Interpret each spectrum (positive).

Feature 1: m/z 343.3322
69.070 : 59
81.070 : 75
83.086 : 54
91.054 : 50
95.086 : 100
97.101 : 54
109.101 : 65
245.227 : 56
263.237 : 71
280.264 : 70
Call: Candidate ion formulas, none certain: C20H43N2O2+ 0.41. Low-mass fragments fit 109.101 C8H13+, 97.101 C7H13+, 95.086 C7H11+, 91.054 C7H7+, 83.086 C6H11+, 81.070 C6H9+, 69.070 C5H9+. Possible markers: 91.054 (benzyl or tropylium). RT 4.6 min.

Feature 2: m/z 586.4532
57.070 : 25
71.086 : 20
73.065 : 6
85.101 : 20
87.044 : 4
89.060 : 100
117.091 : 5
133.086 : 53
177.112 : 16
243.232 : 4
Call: Tentatively CCCCCCCCCCCOCCOCCOCCOCCOCCOCCOCCOCCOCCO or a related isomer (C29H60O10, [M+NH4]+). Estimated probability 0.62. RT 4.6 min.
Possible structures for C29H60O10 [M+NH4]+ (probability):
- CCCCCCCCCCCOCCOCCOCCOCCOCCOCCOCCOCCOCCO (62%)
- something else (38%)
Assigned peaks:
- 243.232: C15H31O2+
- 177.112: C8H17O4+
- 133.086: C6H13O3+
- 117.091: C6H13O2+
- 89.060: C4H9O2+
- 87.044: C4H7O2+
- 85.101: C6H13+
- 73.065: C4H9O+
- 71.086: C5H11+
- 57.070: C4H9+

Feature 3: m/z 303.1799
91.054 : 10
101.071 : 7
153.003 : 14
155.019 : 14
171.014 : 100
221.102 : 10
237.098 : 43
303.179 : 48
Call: Best ion formula, uncertain: C15H27O6+. This ion alone may not settle the call. Much of the strong signal is not assigned to this ion. RT 4.6 min.

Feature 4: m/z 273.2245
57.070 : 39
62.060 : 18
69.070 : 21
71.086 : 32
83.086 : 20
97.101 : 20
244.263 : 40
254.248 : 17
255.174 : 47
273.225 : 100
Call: Low-mass fragments fit 97.101 C7H13+, 83.086 C6H11+, 71.086 C5H11+, 69.070 C5H9+, 62.060 C2H8NO+, 57.070 C4H9+. RT 4.6 min.

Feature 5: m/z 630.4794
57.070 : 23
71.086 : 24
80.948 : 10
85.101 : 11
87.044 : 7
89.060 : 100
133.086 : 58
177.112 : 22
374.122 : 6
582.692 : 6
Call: Tentatively CCCCCCCCCCCOCCOCCOCCOCCOCCOCCOCCOCCOCCOCCO or a related isomer (C31H64O11, [M+NH4]+). Class: Organooxygen compounds. Estimated probability 0.58. RT 4.6 min.
Possible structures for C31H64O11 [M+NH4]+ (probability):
- CCCCCCCCCCCOCCOCCOCCOCCOCCOCCOCCOCCOCCOCCO (58%)
- something else (42%)
Assigned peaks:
- 177.112: C8H17O4+
- 133.086: C6H13O3+
- 89.060: C4H9O2+
- 87.044: C4H7O2+
- 85.101: C6H13+
- 71.086: C5H11+
- 57.070: C4H9+

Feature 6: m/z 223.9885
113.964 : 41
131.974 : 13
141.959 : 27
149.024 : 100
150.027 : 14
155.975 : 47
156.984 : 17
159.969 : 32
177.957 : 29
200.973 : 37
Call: Likely inorganic or metal-containing ion. Estimated probability 0.80. RT 4.6 min.

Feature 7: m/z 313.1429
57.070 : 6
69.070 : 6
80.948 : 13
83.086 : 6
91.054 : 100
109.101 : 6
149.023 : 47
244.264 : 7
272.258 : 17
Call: Likely Benzyl butyl phthalate, CCCCOC(=O)c1ccccc1C(=O)OCc1ccccc1 or a close isomer (C19H20O4, [M+H]+). Estimated probability 0.90. RT 4.7 min.
Possible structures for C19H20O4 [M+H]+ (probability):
- Benzyl butyl phthalate, CCCCOC(=O)c1ccccc1C(=O)OCc1ccccc1 (90%)
- something else (10%)
Assigned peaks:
- 149.023: C8H5O3+
- 109.101: C8H13+
- 91.054: C7H7+
- 83.086: C6H11+
- 69.070: C5H9+
- 57.070: C4H9+

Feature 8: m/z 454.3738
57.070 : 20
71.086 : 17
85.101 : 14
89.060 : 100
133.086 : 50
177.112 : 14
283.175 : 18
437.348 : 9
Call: Tentatively CCCCCCCCCCCOCCOCCOCCOCCOCCOCCO or a related isomer (C23H48O7, [M+NH4]+). Class: Organooxygen compounds. Estimated probability 0.67. RT 4.7 min.
Possible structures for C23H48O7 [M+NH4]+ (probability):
- CCCCCCCCCCCOCCOCCOCCOCCOCCOCCO (67%)
- something else (33%)
Assigned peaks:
- 437.348: C23H49O7+ (loss of NH3)
- 283.175: C12H27O7+
- 177.112: C8H17O4+
- 133.086: C6H13O3+
- 89.060: C4H9O2+
- 85.101: C6H13+
- 71.086: C5H11+
- 57.070: C4H9+

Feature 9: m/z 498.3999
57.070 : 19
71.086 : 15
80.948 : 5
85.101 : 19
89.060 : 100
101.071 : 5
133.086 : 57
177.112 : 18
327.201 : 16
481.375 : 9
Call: Tentatively CCCCCCCCCCCOCCOCCOCCOCCOCCOCCOCCO or a related isomer (C25H52O8, [M+NH4]+). Estimated probability 0.54. RT 4.7 min.
Possible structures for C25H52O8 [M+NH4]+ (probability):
- CCCCCCCCCCCOCCOCCOCCOCCOCCOCCOCCO (54%)
- something else (46%)
Assigned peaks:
- 481.375: C25H53O8+ (loss of NH3)
- 327.201: C14H31O8+
- 177.112: C8H17O4+
- 133.086: C6H13O3+
- 89.060: C4H9O2+
- 85.101: C6H13+
- 71.086: C5H11+
- 57.070: C4H9+

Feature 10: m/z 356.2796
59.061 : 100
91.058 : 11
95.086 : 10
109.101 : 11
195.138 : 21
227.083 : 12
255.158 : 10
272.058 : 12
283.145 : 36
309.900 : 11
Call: C20H38NO4+; most likely C20H34O4 as [M+NH4]+. No structure assigned. Much of the strong signal is not assigned to this ion. RT 4.7 min.

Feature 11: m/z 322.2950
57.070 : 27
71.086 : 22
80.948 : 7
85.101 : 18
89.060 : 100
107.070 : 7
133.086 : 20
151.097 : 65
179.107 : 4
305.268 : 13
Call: Likely 2-[2-(2-undecoxyethoxy)ethoxy]ethanol, CCCCCCCCCCCOCCOCCOCCO or a close isomer (C17H36O4, [M+NH4]+). Class: Organooxygen compounds. Estimated probability 0.72. RT 4.7 min.
Possible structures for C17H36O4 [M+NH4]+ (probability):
- 2-[2-(2-undecoxyethoxy)ethoxy]ethanol, CCCCCCCCCCCOCCOCCOCCO (72%)
- something else (28%)
Assigned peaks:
- 305.268: C17H37O4+ (loss of NH3)
- 151.097: C6H15O4+
- 107.070: C4H11O3+
- 85.101: C6H13+
- 71.086: C5H11+
- 57.070: C4H9+

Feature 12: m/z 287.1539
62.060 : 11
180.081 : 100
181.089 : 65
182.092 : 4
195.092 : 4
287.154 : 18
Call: C20H19N2+; most likely C20H18N2 as [M+H]+. No structure assigned. Estimated probability 0.72. RT 4.7 min.
Assigned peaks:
- 287.154: C20H19N2+ (precursor)
- 195.092: C13H11N2+ (loss of C7H8)
- 181.089: C13H11N+•
- 180.081: C13H10N+

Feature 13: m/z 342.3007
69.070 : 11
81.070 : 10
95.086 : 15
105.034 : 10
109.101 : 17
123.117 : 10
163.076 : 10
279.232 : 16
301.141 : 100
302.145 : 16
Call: C20H40NO3+; most likely C20H36O3 as [M+NH4]+. No structure assigned. Much of the strong signal is not assigned to this ion. RT 4.7 min.

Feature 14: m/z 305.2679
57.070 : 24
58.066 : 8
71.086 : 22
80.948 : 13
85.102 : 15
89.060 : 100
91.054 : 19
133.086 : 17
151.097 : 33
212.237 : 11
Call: Tentatively 2-[2-(2-undecoxyethoxy)ethoxy]ethanol, CCCCCCCCCCCOCCOCCOCCO or a related isomer (C17H36O4, [M+H]+). Estimated probability 0.68. RT 4.7 min.
Possible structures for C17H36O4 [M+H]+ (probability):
- 2-[2-(2-undecoxyethoxy)ethoxy]ethanol, CCCCCCCCCCCOCCOCCOCCO (68%)
- 2-[2-[2-(2-methyldecoxy)ethoxy]ethoxy]ethanol, CCCCCCCCC(C)COCCOCCOCCO (4%)
- something else (28%)
Assigned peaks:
- 151.097: C6H15O4+
- 91.054: C7H7+
- 85.102: C6H13+
- 71.086: C5H11+
- 57.070: C4H9+

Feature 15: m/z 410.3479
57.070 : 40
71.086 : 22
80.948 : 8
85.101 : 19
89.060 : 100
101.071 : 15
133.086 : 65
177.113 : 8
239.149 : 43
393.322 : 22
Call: Tentatively 2-[2-[2-[2-(2-undecoxyethoxy)ethoxy]ethoxy]ethoxy]ethanol, CCCCCCCCCCCOCCOCCOCCOCCOCCO or a related isomer (C21H44O6, [M+NH4]+). Estimated probability 0.56. RT 4.7 min.
Possible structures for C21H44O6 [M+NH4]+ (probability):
- 2-[2-[2-[2-(2-undecoxyethoxy)ethoxy]ethoxy]ethoxy]ethanol, CCCCCCCCCCCOCCOCCOCCOCCOCCO (56%)
- CC(C)CCCCCCCCOCCOCCOCCOCCOCCO (6%)
- CCCCCCCC(C)CCOCCOCCOCCOCCOCCO (5%)
- CCC(C)CCCCCCCOCCOCCOCCOCCOCCO (5%)
- something else (28%)
Assigned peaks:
- 393.322: C21H45O6+ (loss of NH3)
- 239.149: C10H23O6+
- 85.101: C6H13+
- 71.086: C5H11+
- 57.070: C4H9+

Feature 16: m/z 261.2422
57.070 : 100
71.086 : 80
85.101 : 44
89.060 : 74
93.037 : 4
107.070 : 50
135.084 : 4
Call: Likely 2-(2-undecoxyethoxy)ethanol, CCCCCCCCCCCOCCOCCO or a close isomer (C15H32O3, [M+H]+). Estimated probability 0.74. RT 4.7 min.
Possible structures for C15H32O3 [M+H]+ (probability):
- 2-(2-undecoxyethoxy)ethanol, CCCCCCCCCCCOCCOCCO (74%)
- something else (26%)
Assigned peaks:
- 107.070: C4H11O3+
- 85.101: C6H13+
- 71.086: C5H11+
- 57.070: C4H9+

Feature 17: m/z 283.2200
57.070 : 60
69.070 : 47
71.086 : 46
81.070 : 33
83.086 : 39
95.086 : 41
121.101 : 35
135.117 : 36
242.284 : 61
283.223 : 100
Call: Low-mass fragments fit 135.117 C10H15+, 121.101 C9H13+, 95.086 C7H11+, 83.086 C6H11+, 81.070 C6H9+, 71.086 C5H11+, 69.070 C5H9+, 57.070 C4H9+. RT 4.7 min.

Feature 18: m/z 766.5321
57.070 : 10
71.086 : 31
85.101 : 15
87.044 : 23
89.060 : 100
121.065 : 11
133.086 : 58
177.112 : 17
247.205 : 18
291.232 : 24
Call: Tentatively CCCCCCCCCc1ccc(OCCOCCOCCOCCOCCOCCOCCOCCOCCOCCOCCOCCO)cc1 or a related isomer (C39H72O13, [M+NH4]+). Estimated probability 0.53. RT 4.7 min.
Possible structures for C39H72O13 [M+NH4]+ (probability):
- CCCCCCCCCc1ccc(OCCOCCOCCOCCOCCOCCOCCOCCOCCOCCOCCOCCO)cc1 (34%)
- CCCCCCC(C)(C)c1ccc(OCCOCCOCCOCCOCCOCCOCCOCCOCCOCCOCCOCCO)cc1 (10%)
- CCC(C)CCC(CC)c1ccc(OCCOCCOCCOCCOCCOCCOCCOCCOCCOCCOCCOCCO)cc1 (6%)
- CCCCC(CCCC)c1ccc(OCCOCCOCCOCCOCCOCCOCCOCCOCCOCCOCCOCCO)cc1 (3%)
- something else (47%)
Assigned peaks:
- 291.232: C19H31O2+
- 247.205: C17H27O+
- 177.112: C8H17O4+
- 133.086: C6H13O3+
- 121.065: C8H9O+
- 89.060: C4H9O2+
- 87.044: C4H7O2+
- 85.101: C6H13+
- 71.086: C5H11+
- 57.070: C4H9+

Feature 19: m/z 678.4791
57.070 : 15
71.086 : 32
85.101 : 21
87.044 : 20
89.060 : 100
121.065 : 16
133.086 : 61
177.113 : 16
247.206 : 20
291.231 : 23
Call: Tentatively CCCCCCCCCc1ccc(OCCOCCOCCOCCOCCOCCOCCOCCOCCOCCO)cc1 or a related isomer (C35H64O11, [M+NH4]+). Class: Phenol ethers. Estimated probability 0.52. RT 4.7 min.
Possible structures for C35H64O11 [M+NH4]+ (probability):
- CCCCCCCCCc1ccc(OCCOCCOCCOCCOCCOCCOCCOCCOCCOCCO)cc1 (18%)
- CCCCCCC(C)(C)c1ccc(OCCOCCOCCOCCOCCOCCOCCOCCOCCOCCO)cc1 (14%)
- CC(C)CC(C)CC(C)c1ccc(OCCOCCOCCOCCOCCOCCOCCOCCOCCOCCO)cc1 (6%)
- something else (62%)
Assigned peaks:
- 291.231: C19H31O2+
- 247.206: C17H27O+
- 177.113: C8H17O4+
- 133.086: C6H13O3+
- 121.065: C8H9O+
- 89.060: C4H9O2+
- 87.044: C4H7O2+
- 85.101: C6H13+
- 71.086: C5H11+
- 57.070: C4H9+

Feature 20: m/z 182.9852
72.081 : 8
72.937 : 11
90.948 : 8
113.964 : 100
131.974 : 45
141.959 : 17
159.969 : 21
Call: Likely inorganic or metal-containing ion. Estimated probability 0.80. RT 4.7 min.

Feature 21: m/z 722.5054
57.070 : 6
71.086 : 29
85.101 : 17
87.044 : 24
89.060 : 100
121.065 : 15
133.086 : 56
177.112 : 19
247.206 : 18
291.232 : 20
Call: Tentatively CCCCCCCCCc1ccc(OCCOCCOCCOCCOCCOCCOCCOCCOCCOCCOCCO)cc1 or a related isomer (C37H68O12, [M+NH4]+). Estimated probability 0.53. RT 4.7 min.
Possible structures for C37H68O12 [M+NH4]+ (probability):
- CCCCCCCCCc1ccc(OCCOCCOCCOCCOCCOCCOCCOCCOCCOCCOCCO)cc1 (37%)
- CCCCCCC(C)(C)c1ccc(OCCOCCOCCOCCOCCOCCOCCOCCOCCOCCOCCO)cc1 (11%)
- CCC(C)CCC(CC)c1ccc(OCCOCCOCCOCCOCCOCCOCCOCCOCCOCCOCCO)cc1 (6%)
- something else (46%)
Assigned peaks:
- 291.232: C19H31O2+
- 247.206: C17H27O+
- 177.112: C8H17O4+
- 133.086: C6H13O3+
- 121.065: C8H9O+
- 89.060: C4H9O2+
- 87.044: C4H7O2+
- 85.101: C6H13+
- 71.086: C5H11+
- 57.070: C4H9+

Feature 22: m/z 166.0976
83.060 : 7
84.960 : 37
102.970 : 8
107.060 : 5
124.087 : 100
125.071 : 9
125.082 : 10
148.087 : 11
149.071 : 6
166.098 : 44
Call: C8H12N3O+; most likely C8H11N3O as [M+H]+. No structure assigned. Estimated probability 0.87. RT 4.7 min.
Possible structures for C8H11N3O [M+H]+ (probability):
- N-(2,4-diaminophenyl)acetamide, CC(=O)Nc1ccc(N)cc1N (8%)
- CC(=O)Nc1cnc(C)nc1C (in silico) (5%)
- N-(2,5-dimethylpyrimidin-4-yl)acetamide, CC(=O)Nc1nc(C)ncc1C (in silico) (3%)
- something else (84%)
Assigned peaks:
- 166.098: C8H12N3O+ (precursor)
- 149.071: C8H9N2O+ (loss of NH3)
- 148.087: C8H10N3+ (loss of H2O)
- 125.071: C6H9N2O+ (loss of C2H3N)
- 124.087: C6H10N3+ (loss of C2H2O)
- 107.060: C6H7N2+ (loss of C2H5NO)
- 83.060: C4H7N2+ (loss of C4H5NO)

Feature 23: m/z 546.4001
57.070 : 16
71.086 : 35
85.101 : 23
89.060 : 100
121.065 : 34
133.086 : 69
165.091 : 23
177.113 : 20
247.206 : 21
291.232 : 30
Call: Tentatively CCCCCCCCCc1ccc(OCCOCCOCCOCCOCCOCCOCCO)cc1 or a related isomer (C29H52O8, [M+NH4]+). Estimated probability 0.52. RT 4.8 min.
Possible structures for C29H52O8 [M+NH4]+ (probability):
- CCCCCCCCCc1ccc(OCCOCCOCCOCCOCCOCCOCCO)cc1 (22%)
- CCCCCCC(C)(C)c1ccc(OCCOCCOCCOCCOCCOCCOCCO)cc1 (18%)
- something else (60%)
Assigned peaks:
- 291.232: C19H31O2+
- 247.206: C17H27O+
- 165.091: C10H13O2+
- 121.065: C8H9O+
- 85.101: C6H13+
- 71.086: C5H11+
- 57.070: C4H9+

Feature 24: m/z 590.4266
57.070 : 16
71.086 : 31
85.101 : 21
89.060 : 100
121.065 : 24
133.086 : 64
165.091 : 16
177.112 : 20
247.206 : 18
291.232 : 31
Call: Tentatively CCCCCCCCCc1ccc(OCCOCCOCCOCCOCCOCCOCCOCCO)cc1 or a related isomer (C31H56O9, [M+NH4]+). Estimated probability 0.52. RT 4.8 min.
Possible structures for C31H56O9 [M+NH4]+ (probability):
- CCCCCCCCCc1ccc(OCCOCCOCCOCCOCCOCCOCCOCCO)cc1 (30%)
- CCCCCCC(C)(C)c1ccc(OCCOCCOCCOCCOCCOCCOCCOCCO)cc1 (20%)
- something else (50%)
Assigned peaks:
- 291.232: C19H31O2+
- 247.206: C17H27O+
- 165.091: C10H13O2+
- 121.065: C8H9O+
- 85.101: C6H13+
- 71.086: C5H11+
- 57.070: C4H9+

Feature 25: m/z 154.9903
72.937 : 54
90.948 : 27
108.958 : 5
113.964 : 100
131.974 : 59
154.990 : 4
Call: Likely inorganic or metal-containing ion. Estimated probability 0.80. RT 4.8 min.

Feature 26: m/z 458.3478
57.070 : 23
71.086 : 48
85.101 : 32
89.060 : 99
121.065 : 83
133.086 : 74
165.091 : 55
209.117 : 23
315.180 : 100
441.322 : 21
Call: Tentatively CCCCCCCCCc1ccc(OCCOCCOCCOCCOCCO)cc1 or a related isomer (C25H44O6, [M+NH4]+). Estimated probability 0.51. RT 4.8 min.
Possible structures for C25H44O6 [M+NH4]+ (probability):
- CCCCCCC(C)(C)c1ccc(OCCOCCOCCOCCOCCO)cc1 (28%)
- CCCCCCCCCc1ccc(OCCOCCOCCOCCOCCO)cc1 (14%)
- something else (58%)
Assigned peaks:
- 441.322: C25H45O6+ (loss of NH3)
- 315.180: C16H27O6+
- 209.117: C12H17O3+
- 165.091: C10H13O2+
- 121.065: C8H9O+
- 85.101: C6H13+
- 71.086: C5H11+
- 57.070: C4H9+

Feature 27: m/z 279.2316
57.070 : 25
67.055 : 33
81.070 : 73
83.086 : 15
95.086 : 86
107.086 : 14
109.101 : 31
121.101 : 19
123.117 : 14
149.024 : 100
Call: Composition C18H31O2+; not identified further. Class: Fatty Acyls. Estimated probability 1.00. RT 4.8 min.
Assigned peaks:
- 123.117: C9H15+
- 121.101: C9H13+
- 109.101: C8H13+
- 107.086: C8H11+
- 95.086: C7H11+
- 83.086: C6H11+
- 81.070: C6H9+
- 67.055: C5H7+
- 57.070: C4H9+

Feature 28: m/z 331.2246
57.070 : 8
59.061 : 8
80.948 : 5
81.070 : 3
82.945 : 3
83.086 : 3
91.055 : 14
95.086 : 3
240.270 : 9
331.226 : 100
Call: Best ion formula, uncertain: C19H32NaO3+. This ion alone may not settle the call. Estimated probability 0.65. RT 4.8 min.
Assigned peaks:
- 331.226: C19H32NaO3+ (precursor)
- 95.086: C7H11+
- 91.055: C7H7+
- 83.086: C6H11+
- 81.070: C6H9+
- 57.070: C4H9+

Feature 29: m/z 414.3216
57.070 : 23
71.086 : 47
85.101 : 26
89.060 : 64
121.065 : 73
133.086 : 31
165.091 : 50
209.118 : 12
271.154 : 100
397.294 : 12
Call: Tentatively nonoxynol 4, CCCCCCCCCc1ccc(OCCOCCOCCOCCO)cc1 or a related isomer (C23H40O5, [M+NH4]+). Estimated probability 0.51. RT 4.8 min.
Possible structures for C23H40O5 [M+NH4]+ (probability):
- CCCCCCC(C)(C)c1ccc(OCCOCCOCCOCCO)cc1 (30%)
- nonoxynol 4, CCCCCCCCCc1ccc(OCCOCCOCCOCCO)cc1 (19%)
- something else (51%)
Assigned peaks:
- 397.294: C23H41O5+ (loss of NH3)
- 271.154: C14H23O5+
- 209.118: C12H17O3+
- 165.091: C10H13O2+
- 121.065: C8H9O+
- 85.101: C6H13+
- 71.086: C5H11+
- 57.070: C4H9+

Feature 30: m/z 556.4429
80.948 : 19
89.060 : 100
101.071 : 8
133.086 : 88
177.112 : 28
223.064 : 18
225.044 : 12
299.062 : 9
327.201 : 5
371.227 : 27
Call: Likely Octaethylene glycol monododecyl ether, CCCCCCCCCCCCOCCOCCOCCOCCOCCOCCOCCOCCO or a close isomer (C28H58O9, [M+NH4]+). Estimated probability 0.72. RT 4.8 min.
Possible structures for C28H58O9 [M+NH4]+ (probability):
- Octaethylene glycol monododecyl ether, CCCCCCCCCCCCOCCOCCOCCOCCOCCOCCOCCOCCO (72%)
- something else (28%)
Assigned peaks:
- 371.227: C16H35O9+
- 327.201: C14H31O8+
- 177.112: C8H17O4+
- 133.086: C6H13O3+
- 89.060: C4H9O2+

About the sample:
Source given for the study: environmental samples
MS platform: Q Exactive
Preparation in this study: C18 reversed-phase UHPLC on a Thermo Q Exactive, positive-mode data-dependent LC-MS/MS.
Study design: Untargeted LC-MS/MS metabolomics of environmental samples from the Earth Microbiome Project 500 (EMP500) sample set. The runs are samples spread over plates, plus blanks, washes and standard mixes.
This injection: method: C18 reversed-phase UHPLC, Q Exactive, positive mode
Study: EMP 500 Metabolomics
Repository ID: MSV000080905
